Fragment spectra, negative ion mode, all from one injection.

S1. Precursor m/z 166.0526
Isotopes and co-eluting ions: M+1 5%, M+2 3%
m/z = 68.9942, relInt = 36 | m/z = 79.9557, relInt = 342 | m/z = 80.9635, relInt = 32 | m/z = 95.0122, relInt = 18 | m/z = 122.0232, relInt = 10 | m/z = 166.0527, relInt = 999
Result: Reads as inorganic or metal-containing ion. This scan alone may not settle the call. (p = 0.78). Elutes at 144 s. Collision energy 35.

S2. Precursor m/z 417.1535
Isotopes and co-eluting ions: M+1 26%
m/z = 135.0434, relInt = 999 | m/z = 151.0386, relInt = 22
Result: Candidate ion formulas, none certain: C16H26N4O7P- 0.12. Elutes at 148 s. Collision energy 35.

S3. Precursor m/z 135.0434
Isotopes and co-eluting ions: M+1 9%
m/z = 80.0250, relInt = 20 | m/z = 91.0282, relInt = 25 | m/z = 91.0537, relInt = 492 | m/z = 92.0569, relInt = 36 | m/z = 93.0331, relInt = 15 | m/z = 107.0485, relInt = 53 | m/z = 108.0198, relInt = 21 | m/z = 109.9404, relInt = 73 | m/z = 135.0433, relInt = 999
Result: Precursor loses CO to 107.0485, CO2 to 91.0537. Elutes at 151 s. Collision energy 35.

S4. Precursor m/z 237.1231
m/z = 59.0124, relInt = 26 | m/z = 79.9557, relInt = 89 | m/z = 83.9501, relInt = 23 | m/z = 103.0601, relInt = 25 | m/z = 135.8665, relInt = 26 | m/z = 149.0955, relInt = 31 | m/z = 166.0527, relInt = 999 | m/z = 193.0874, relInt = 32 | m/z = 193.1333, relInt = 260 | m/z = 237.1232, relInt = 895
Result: Ion formula probably C12H17N2O3-. This scan alone may not settle the call. Elutes at 151 s. Collision energy 40.

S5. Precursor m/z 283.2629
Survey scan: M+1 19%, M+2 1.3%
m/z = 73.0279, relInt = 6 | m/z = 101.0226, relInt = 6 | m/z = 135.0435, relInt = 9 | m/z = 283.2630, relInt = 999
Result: Ion formula probably C18H35O2-. Elutes at 157 s. Collision energy 35.

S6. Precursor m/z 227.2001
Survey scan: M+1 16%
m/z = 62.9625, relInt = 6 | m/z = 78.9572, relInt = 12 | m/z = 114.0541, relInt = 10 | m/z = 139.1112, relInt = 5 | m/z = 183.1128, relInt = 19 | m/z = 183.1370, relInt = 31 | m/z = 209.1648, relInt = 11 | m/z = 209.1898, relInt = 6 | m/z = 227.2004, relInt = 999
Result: Ion formula probably C14H27O2-. This scan alone may not settle the call. Elutes at 160 s. Collision energy 40.

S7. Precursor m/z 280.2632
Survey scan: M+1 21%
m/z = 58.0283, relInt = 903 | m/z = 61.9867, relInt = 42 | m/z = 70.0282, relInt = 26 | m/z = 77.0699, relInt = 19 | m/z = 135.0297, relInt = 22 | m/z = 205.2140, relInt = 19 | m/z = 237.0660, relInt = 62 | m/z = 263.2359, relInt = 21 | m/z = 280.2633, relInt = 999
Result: Composition C18H34NO-; not identified further. Elutes at 163 s. Collision energy 35.

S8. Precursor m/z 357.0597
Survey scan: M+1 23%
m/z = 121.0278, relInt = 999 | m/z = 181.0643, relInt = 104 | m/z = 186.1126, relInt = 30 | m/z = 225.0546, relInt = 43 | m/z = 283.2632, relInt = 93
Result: Candidate ion formulas, none certain: C12H14N4O7P- 0.55. Top candidate: [M-H]- of C12H15N4O7P. Elutes at 163 s. Collision energy 35.

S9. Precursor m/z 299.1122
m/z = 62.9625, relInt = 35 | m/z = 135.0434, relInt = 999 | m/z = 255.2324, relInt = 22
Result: Candidate ion formulas, none certain: C8H20N4O6P- 0.14. Elutes at 163 s. Collision energy 35.

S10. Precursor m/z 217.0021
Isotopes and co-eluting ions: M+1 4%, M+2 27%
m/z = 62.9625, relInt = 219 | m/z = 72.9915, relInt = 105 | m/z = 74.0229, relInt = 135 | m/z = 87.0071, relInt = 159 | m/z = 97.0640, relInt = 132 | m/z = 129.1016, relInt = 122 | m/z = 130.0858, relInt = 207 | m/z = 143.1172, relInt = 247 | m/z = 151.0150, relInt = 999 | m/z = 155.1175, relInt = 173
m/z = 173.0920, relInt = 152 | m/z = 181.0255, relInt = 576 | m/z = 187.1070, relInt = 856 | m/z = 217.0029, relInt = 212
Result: Ion formula probably C7H6ClN2O4-. Some main peaks are unassigned, so the spectrum may be mixed. Elutes at 166 s. Collision energy 35.

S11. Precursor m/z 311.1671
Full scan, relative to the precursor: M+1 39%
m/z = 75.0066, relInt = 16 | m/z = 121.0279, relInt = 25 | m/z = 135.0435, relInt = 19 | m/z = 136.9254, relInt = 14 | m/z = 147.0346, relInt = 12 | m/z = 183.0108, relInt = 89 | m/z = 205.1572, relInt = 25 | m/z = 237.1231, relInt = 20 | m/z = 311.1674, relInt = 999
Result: Ion formula probably C17H27O3S-. This scan alone may not settle the call. Elutes at 166 s. Collision energy 35.

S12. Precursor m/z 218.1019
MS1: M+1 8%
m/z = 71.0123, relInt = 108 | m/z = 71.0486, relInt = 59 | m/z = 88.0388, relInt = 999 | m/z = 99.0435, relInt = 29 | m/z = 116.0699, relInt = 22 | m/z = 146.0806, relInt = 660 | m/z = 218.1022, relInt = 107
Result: Best structure, with high confidence: pantothenic acid, CC(C)(CO)C(O)C(=O)NCCC(=O)O (C9H17NO5, [M-H]-). Elutes at 175 s. Collision energy 35.

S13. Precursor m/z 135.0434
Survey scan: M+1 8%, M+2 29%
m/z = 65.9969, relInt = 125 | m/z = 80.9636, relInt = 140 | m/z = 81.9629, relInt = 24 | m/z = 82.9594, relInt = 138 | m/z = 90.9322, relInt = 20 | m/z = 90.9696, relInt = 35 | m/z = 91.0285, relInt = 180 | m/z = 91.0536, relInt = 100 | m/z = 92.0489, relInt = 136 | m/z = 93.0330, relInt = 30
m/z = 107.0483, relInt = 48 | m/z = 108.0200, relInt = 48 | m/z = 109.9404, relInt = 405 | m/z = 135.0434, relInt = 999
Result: Precursor loses CO to 107.0483, CO2 to 91.0536. Low-mass fragments fit 108.0200 C4H2N3O-. Elutes at 175 s. Collision energy 35.

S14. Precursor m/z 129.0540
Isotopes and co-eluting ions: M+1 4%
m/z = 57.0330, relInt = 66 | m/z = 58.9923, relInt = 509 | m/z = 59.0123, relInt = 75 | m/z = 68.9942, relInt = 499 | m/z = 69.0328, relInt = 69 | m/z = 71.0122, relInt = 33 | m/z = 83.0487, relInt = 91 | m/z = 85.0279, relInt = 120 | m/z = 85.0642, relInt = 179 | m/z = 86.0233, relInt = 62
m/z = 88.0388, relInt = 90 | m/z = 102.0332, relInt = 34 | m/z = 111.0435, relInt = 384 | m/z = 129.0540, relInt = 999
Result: Precursor loses H2O to 111.0435, CO2 to 85.0642, CH2O2 to 83.0487, C2H4O2 to 69.0328. Elutes at 181 s. Collision energy 35.

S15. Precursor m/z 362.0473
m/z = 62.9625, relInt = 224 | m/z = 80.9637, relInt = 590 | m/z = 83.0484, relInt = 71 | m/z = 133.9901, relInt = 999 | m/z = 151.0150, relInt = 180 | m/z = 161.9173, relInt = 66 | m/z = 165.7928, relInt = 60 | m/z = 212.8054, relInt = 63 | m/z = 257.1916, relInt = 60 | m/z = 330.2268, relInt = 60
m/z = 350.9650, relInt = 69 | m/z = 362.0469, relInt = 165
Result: Reads as inorganic or metal-containing ion. (p = 0.80). Elutes at 182 s. Collision energy 35.

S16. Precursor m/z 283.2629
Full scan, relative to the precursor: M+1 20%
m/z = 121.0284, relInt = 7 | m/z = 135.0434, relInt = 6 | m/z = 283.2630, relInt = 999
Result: Ion formula probably C18H35O2-. This scan alone may not settle the call. Elutes at 185 s. Collision energy 35.

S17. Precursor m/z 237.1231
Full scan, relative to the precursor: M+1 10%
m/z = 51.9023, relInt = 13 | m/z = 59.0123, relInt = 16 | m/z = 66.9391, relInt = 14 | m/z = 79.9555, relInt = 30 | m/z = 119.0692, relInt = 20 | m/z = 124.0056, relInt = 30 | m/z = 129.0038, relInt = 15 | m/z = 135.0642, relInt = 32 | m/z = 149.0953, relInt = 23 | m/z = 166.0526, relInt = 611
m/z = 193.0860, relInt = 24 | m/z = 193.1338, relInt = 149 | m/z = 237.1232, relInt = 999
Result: Ion formula probably C12H17N2O3-. This scan alone may not settle the call. Elutes at 185 s. Collision energy 35.

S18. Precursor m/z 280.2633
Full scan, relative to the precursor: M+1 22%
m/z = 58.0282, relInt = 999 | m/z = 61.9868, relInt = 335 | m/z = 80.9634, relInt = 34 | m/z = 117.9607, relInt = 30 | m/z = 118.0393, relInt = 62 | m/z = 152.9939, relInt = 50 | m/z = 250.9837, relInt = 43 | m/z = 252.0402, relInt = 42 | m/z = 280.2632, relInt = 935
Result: Ion formula probably C18H34NO-. Some main peaks are unassigned, so the spectrum may be mixed. Elutes at 188 s. Collision energy 35.

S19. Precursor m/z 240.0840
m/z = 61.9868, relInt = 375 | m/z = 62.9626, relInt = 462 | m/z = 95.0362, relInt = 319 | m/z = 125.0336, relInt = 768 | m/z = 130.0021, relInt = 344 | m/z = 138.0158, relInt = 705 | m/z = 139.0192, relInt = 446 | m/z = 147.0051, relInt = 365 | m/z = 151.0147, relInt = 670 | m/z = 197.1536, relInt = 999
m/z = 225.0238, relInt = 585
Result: Ion formula probably C9H15NNaO5-. Another ion of the same compound would help confirm this. Some main peaks are unassigned, so the spectrum may be mixed. Elutes at 191 s. Collision energy 35.

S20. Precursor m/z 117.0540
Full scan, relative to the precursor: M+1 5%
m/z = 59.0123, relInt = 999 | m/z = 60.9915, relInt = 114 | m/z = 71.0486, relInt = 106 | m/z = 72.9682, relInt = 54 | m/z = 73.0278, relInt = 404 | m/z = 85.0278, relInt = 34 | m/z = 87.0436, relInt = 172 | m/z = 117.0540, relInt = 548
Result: Precursor loses CH2O to 87.0436, CH2O2 to 71.0486, C4H8 to 60.9915. Elutes at 191 s. Collision energy 35.

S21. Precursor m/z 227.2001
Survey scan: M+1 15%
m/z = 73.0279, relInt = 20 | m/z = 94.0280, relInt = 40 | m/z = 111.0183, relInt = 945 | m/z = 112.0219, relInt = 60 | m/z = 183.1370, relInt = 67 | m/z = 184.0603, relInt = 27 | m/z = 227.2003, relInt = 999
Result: Ion formula probably C14H27O2-. Elutes at 195 s. Collision energy 35.

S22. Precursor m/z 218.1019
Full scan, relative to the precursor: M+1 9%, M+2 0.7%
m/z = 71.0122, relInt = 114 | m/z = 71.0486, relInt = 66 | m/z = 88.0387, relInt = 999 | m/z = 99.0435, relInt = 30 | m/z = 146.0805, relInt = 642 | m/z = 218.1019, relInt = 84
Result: Best structure, with high confidence: pantothenic acid, CC(C)(CO)C(O)C(=O)NCCC(=O)O (C9H17NO5, [M-H]-). Elutes at 201 s. Collision energy 35.

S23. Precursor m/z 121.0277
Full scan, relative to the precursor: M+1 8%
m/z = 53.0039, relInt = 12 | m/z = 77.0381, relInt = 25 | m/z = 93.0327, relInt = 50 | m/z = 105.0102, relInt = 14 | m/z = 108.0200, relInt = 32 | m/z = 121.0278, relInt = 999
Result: Precursor loses CO to 93.0327, CO2 to 77.0381. Low-mass fragments fit 108.0200 C4H2N3O-. Elutes at 204 s. Collision energy 35.

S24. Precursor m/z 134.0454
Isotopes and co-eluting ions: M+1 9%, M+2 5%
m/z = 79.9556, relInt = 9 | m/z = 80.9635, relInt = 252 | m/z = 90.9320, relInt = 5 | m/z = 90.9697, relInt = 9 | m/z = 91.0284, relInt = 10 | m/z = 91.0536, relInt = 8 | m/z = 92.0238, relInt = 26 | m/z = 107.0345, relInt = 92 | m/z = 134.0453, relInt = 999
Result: Precursor loses HCN to 107.0345. Low-mass fragments fit 107.0345 C3H7O4-. Elutes at 207 s. Collision energy 35.

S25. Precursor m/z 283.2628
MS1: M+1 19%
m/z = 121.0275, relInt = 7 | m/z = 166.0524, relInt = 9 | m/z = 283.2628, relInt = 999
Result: Composition C18H35O2-; not identified further. This scan alone may not settle the call. Elutes at 210 s. Collision energy 35.

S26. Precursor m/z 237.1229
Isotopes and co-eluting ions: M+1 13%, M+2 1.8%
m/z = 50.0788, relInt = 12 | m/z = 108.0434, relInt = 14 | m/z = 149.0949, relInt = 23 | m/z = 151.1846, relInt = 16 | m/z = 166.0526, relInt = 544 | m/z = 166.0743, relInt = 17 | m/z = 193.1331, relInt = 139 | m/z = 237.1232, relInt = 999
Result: Ion formula probably C12H17N2O3-. This scan alone may not settle the call. Elutes at 211 s. Collision energy 35.

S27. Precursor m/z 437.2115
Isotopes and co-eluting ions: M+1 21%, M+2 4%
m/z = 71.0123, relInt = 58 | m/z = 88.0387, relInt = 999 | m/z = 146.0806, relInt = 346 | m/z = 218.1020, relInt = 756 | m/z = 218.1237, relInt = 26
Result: Composition C18H33N2O10-; not identified further. Elutes at 211 s. Collision energy 35.

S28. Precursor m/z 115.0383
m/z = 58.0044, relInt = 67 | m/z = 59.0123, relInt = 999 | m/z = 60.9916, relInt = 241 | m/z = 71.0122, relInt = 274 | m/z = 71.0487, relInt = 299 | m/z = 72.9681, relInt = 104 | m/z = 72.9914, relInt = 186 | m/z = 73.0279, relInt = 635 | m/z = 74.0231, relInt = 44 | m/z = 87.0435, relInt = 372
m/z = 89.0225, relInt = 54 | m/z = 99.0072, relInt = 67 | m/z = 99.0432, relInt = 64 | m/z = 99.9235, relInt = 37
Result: Precursor loses CO to 87.0435, C2H2O to 73.0279. The spectrum may be mixed. Elutes at 214 s. Collision energy 35.

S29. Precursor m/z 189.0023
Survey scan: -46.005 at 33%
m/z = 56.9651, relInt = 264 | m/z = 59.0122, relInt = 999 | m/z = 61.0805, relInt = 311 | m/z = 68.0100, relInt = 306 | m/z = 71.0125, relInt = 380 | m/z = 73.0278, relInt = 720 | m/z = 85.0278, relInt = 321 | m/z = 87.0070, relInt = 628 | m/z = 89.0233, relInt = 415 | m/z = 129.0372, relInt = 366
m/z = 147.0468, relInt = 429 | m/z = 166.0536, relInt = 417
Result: Ion formula probably C6H5O7-. This scan alone may not settle the call. Some main peaks are unassigned, so the spectrum may be mixed. Elutes at 217 s. Collision energy 35.

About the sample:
Sample origin: Mus musculus
Instrument: Thermo Q Exactive Orbitrap
Material: fetal heart
Health: diabetic pregnancy (hyperglycemic)
Treatment: 13C-glucose infusion of dam for 3 hours
Genotype: Akita diabetic dam
Time: embryonic day 10
This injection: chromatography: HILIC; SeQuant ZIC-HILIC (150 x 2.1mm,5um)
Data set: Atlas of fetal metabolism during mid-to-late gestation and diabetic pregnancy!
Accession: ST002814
